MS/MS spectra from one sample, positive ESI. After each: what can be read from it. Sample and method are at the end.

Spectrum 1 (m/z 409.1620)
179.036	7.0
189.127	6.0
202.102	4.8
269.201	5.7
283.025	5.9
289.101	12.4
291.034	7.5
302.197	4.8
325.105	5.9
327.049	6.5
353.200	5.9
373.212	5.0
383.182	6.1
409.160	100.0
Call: Tentative composition C22H26NaO6+. A better scan would help confirm this. Retention 320 s.

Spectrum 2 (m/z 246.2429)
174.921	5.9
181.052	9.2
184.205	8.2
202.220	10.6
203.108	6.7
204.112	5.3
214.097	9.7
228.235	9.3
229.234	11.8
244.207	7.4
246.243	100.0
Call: Tentative composition C14H32NO2+. Retention 273 s.

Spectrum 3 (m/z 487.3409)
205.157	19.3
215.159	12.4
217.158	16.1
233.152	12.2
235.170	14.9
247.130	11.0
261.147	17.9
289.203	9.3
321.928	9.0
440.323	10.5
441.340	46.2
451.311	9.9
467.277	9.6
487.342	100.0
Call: Ion formula C30H47O5+; adduct and structure open. Retention 328 s.

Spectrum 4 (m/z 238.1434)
178.094	6.8
178.122	100.0 <C11H16NO+ loss of C2H4O2>
179.124	11.8
202.033	4.6
238.144	21.6 <precursor>
Call: C13H20NO3+; most likely C13H19NO3 as [M+H]+. No structure assigned. Retention 293 s.

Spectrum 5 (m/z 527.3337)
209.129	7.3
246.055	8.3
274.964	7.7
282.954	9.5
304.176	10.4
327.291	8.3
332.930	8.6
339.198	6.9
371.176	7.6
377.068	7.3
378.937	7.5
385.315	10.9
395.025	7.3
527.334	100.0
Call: Tentative composition C30H48NaO6+. A better scan would help confirm this. Retention 291 s.

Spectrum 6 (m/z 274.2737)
212.241	1.0
230.249	2.7
231.246	0.9
246.116	1.1
255.275	1.3
256.263	29.6 <C16H34NO+ loss of H2O>
257.267	7.9
271.967	1.0
274.274	100.0 <precursor>
Call: C16H36NO2+; most likely C16H35NO2 as [M+H]+. No structure assigned. A better scan would help confirm this. Retention 317 s.
Candidates for C16H35NO2 [M+H]+, with the chance of each: Lauryldiethanolamine, CCCCCCCCCCCCN(CCO)CCO: 16%; not listed: 84%

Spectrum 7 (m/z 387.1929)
175.015	100.0 <C6H8O4P+>
176.016	7.5
227.046	11.4 <C10H12O4P+>
231.078	29.3 <C10H16O4P+>
243.075	3.4
275.067	46.3 <C11H16O6P+>
276.068	8.7
331.131	69.2 <C15H24O6P+ loss of C4H8>
332.133	14.4
Call: Tentative composition C19H32O6P+. Retention 343 s.
Candidates for C19H31O6P [M+H]+, with the chance of each: CC(C)(C)c1ccc(OP2(=O)OCC(CO)(CO)CO2)c(C(C)(C)C)c1 (in silico): 18%; not listed: 82%

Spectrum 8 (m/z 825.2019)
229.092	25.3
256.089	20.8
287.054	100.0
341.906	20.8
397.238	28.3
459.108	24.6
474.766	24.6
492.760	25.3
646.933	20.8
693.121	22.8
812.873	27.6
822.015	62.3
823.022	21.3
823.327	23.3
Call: Tentative composition C43H37O17+. Some main peaks are unassigned, so the spectrum may be mixed. Retention 340 s.

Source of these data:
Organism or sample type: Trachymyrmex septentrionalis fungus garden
Acquired on: maXis
Sample: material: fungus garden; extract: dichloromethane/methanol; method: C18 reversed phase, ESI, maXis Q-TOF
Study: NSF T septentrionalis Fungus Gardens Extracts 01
